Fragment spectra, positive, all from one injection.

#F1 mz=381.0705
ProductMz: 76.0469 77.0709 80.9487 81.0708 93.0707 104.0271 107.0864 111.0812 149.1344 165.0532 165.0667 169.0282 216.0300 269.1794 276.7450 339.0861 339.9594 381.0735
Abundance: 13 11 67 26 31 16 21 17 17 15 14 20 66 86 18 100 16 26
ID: Low-mass fragments fit 111.0812 C7H11O+, 77.0709 C2H9N2O+. RT = 3.6 min

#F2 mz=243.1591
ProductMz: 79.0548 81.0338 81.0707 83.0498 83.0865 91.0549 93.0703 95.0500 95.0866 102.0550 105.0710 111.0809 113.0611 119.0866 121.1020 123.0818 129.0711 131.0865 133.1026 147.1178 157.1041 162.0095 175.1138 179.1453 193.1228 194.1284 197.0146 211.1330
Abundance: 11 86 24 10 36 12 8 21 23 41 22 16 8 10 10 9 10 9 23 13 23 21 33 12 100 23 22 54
assignment: [C6H7+] [C5H5O+] [C6H9+] [C5H7O+] [C6H11+] [C7H7+] [C7H9+] [C6H7O+] - - - [C7H11O+] - [C9H11+] [C9H13+] - - [C10H11+] - [C11H15+ (loss of C2H8O4)] - - - - [C12H17O2+ (loss of CH6O2)] - - [C12H19O3+ (loss of CH4O)]
ID: Ion C13H23O4+, likely [M+H]+ of C13H22O4; structure open. RT = 3.6 min

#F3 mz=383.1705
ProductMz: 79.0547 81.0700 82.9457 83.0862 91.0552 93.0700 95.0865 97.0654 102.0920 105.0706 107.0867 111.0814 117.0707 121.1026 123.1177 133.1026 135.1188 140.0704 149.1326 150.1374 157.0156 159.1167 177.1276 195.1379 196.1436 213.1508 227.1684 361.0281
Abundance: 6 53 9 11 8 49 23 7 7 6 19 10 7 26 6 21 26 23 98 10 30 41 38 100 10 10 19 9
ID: Low-mass fragments fit 159.1167 C12H15+, 149.1326 C11H17+, 105.0706 C8H9+, 102.0920 C5H12NO+, 97.0654 C6H9O+, 93.0700 C7H9+, 83.0862 C6H11+, 81.0700 C6H9+, 79.0547 C6H7+. RT = 3.7 min

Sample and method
Source: Zea mays
Mass spectrometer: Q-Exactive
Study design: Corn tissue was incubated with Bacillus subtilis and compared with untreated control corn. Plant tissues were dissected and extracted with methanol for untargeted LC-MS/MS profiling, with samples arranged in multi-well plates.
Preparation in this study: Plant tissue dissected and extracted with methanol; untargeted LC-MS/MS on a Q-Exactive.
This injection: extract: methanol; treatment: untreated control; material: corn plant tissue
Title: Corn-Bacillus Interaction V
